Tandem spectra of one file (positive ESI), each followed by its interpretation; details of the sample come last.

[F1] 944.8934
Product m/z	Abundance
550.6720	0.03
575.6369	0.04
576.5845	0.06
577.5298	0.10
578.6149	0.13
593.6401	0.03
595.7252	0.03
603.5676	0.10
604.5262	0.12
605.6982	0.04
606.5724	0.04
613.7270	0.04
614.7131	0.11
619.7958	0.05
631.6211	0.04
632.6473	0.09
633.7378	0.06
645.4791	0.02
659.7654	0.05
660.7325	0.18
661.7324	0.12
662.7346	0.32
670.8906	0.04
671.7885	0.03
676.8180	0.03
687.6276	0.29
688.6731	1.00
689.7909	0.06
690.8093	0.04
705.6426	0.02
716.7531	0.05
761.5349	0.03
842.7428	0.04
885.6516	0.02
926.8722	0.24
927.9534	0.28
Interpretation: Ion formula probably C61H116NO5+. What was isolated is the M+2 isotope of that ion. Retention 72.8 min.

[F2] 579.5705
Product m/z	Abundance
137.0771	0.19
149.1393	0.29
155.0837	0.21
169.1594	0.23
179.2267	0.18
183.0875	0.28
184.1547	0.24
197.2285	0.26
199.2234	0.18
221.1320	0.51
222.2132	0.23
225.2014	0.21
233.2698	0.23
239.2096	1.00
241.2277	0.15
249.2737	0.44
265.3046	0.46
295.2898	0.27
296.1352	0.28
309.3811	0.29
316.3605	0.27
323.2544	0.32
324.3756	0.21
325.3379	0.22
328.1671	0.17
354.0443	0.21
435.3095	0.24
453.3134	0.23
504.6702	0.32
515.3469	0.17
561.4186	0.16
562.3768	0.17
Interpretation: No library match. Formula: undetermined. By mass alone: 169.1594 C11H21O+, 149.1393 C5H17N4O+. Retention 72.9 min.

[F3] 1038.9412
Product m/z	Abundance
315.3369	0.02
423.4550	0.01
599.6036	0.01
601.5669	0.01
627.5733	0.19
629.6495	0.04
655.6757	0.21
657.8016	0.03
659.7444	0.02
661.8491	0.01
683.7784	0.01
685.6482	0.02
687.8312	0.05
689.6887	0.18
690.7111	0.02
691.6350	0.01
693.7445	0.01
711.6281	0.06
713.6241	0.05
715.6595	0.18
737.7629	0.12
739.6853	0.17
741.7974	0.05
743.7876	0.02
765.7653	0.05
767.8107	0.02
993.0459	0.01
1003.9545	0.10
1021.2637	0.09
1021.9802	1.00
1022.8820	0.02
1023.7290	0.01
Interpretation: Ion formula probably C67H124NO6+. Retention 72.9 min.

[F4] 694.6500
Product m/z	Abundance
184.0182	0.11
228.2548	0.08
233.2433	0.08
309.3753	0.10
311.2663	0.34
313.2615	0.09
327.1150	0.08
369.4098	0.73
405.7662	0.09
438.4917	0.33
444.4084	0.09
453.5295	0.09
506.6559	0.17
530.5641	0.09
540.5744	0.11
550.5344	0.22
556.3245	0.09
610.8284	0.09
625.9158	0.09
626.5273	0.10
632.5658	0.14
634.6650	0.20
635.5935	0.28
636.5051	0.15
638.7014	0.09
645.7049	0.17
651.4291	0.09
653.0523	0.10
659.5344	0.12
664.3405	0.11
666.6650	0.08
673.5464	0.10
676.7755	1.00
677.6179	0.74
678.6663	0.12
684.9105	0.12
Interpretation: Ion formula probably C47H84NO2+. A better scan would help confirm this. Retention 72.9 min.

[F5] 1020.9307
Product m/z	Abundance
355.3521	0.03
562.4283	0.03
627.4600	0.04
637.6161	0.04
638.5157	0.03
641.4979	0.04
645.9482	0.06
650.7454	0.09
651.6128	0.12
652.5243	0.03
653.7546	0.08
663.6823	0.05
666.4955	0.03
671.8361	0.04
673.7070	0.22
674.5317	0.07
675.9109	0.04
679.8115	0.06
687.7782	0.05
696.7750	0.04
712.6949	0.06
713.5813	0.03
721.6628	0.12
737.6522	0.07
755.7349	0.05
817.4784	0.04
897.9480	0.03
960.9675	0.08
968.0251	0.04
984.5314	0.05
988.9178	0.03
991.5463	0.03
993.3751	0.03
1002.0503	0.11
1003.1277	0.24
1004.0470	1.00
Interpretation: Ion formula probably C67H122NO5+. Another ion of the same compound would help confirm this. Retention 73.0 min.

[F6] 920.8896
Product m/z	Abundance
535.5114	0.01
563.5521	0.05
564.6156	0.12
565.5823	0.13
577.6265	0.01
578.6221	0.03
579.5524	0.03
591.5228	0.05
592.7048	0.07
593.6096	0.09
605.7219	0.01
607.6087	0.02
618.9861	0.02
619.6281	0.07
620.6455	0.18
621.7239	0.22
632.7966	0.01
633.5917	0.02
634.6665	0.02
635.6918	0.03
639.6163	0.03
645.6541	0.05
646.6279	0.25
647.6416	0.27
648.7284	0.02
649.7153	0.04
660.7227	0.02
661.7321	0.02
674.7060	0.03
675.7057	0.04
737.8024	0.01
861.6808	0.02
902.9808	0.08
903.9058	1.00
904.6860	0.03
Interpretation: Ion formula probably C59H116NO5+. What was isolated is the M+2 isotope of that ion. Retention 73.0 min.

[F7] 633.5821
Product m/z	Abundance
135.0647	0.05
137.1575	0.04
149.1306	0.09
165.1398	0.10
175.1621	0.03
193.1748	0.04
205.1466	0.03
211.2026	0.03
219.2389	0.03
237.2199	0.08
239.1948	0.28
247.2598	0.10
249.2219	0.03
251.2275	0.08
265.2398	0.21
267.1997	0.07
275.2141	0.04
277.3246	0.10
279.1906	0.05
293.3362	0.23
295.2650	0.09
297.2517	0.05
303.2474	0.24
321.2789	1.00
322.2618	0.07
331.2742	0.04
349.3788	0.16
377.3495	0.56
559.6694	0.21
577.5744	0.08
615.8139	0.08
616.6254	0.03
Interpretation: Ion formula probably C41H77O4+. Retention 73.0 min.

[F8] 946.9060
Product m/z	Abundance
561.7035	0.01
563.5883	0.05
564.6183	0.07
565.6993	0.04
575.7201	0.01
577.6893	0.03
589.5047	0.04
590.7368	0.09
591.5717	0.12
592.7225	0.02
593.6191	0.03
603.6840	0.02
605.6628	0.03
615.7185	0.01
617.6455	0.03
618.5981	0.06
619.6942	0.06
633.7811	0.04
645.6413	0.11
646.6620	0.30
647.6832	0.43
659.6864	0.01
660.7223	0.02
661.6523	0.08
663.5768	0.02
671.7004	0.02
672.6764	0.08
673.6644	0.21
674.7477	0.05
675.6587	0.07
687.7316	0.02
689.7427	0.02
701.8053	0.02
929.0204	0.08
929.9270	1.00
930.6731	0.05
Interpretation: Ion formula probably C61H118NO5+. What was isolated is the M+2 isotope of that ion. Retention 73.0 min.

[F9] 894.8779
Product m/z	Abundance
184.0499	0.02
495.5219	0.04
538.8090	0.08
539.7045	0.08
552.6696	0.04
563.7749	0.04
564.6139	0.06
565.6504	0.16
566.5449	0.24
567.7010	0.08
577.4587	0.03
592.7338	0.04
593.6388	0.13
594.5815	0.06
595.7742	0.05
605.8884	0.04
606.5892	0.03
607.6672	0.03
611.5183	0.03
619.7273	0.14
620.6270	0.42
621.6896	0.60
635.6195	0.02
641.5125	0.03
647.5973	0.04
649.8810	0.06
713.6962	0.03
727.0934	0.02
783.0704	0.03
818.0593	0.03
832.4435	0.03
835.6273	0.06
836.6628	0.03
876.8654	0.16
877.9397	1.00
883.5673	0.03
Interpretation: Ion formula probably C57H114NO5+. What was isolated is the M+2 isotope of that ion. Retention 73.1 min.

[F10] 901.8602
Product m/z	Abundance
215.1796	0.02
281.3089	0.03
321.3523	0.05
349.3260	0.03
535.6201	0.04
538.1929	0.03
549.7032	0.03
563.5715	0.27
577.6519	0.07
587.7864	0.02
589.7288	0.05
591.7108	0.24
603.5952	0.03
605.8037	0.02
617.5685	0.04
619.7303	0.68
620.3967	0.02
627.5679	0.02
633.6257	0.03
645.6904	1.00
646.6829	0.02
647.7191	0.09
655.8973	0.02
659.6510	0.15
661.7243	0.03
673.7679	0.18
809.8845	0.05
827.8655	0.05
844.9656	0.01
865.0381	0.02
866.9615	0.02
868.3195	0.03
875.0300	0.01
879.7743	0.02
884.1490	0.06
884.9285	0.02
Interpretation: Composition C59H113O5+; not identified further. A better scan would help confirm this. Retention 73.1 min.

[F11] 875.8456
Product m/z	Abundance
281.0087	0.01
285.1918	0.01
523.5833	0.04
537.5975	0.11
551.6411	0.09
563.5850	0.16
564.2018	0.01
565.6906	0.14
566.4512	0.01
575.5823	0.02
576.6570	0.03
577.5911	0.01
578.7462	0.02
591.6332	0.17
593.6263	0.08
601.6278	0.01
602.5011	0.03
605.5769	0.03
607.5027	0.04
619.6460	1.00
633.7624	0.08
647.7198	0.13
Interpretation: Composition C57H111O5+; not identified further. A better scan would help confirm this. Some main peaks are unassigned, so the spectrum may be mixed. Retention 73.1 min.

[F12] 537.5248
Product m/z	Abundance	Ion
99.0771	0.05
109.0971	0.02
113.0716	0.05
123.1306	0.05
127.1557	0.17
141.1755	0.09
169.0680	0.17
207.0982	0.03
225.1025	0.42
239.3028	0.13
257.2480	0.06	C16H33O2+
263.1938	0.38
281.2835	1.00	C19H37O+
291.3139	0.06
297.2779	0.48	C19H37O2+
299.2809	0.02
300.3741	0.01
327.1049	0.01
365.2798	0.02
449.9814	0.01
453.2630	0.04
516.7768	0.02
518.8676	0.03
Interpretation: Ion formula probably C35H69O3+. Retention 73.1 min.
Structure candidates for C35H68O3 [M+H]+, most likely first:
2-oxononadecan-10-yl hexadecanoate, CCCCCCCCCCCCCCCC(=O)OC(CCCCCCCCC)CCCCCCCC(C)=O, p=0.10
2-oxononadecan-6-yl hexadecanoate, CCCCCCCCCCCCCCCC(=O)OC(CCCCCCCCCCCCC)CCCC(C)=O, p=0.06
none of these, p=0.84

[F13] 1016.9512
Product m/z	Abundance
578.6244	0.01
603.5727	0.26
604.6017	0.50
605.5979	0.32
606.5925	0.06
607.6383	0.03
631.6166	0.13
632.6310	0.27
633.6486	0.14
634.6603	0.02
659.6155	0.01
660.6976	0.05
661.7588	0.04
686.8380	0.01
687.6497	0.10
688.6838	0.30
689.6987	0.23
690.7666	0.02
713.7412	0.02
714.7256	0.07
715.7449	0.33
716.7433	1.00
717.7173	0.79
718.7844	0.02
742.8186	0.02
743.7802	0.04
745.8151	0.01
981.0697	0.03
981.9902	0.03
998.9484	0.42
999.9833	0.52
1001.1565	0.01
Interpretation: Ion formula probably C65H124NO6+. What was isolated is the M+2 isotope of that ion. Retention 73.2 min.

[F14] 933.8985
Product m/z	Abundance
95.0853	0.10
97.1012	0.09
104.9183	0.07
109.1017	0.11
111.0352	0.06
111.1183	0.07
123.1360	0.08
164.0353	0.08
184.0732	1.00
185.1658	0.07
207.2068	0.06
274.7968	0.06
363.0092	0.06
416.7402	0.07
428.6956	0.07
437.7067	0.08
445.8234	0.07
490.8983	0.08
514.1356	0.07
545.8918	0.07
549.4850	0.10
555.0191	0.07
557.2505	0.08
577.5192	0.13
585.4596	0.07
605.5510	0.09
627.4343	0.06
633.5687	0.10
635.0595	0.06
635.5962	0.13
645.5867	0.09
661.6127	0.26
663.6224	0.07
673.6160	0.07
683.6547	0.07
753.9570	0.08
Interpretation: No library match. Formula: undetermined. By mass alone: 109.1017 C8H13+, 97.1012 C7H13+, 95.0853 C7H11+. Retention 73.2 min.

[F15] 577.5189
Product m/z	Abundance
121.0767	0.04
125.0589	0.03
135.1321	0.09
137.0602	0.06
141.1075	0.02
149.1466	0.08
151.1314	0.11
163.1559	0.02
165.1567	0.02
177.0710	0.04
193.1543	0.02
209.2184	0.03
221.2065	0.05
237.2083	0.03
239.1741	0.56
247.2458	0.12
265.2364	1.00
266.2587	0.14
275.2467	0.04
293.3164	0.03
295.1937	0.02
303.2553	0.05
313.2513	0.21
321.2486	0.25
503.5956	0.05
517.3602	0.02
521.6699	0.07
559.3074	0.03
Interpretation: Composition C37H69O4+; not identified further. A better scan would help confirm this. Retention 73.3 min.

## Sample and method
Species: Homo sapiens
Acquired on: LTQ Orbitrap Velos
Material: cultured lung cells, lipid extract
Extract: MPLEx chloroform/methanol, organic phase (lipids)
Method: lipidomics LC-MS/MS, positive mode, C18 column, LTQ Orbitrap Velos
Strain: Calu-3
Treatment: pandemic H1N1 influenza virus (Cal04)
Time: 12 h
Dataset: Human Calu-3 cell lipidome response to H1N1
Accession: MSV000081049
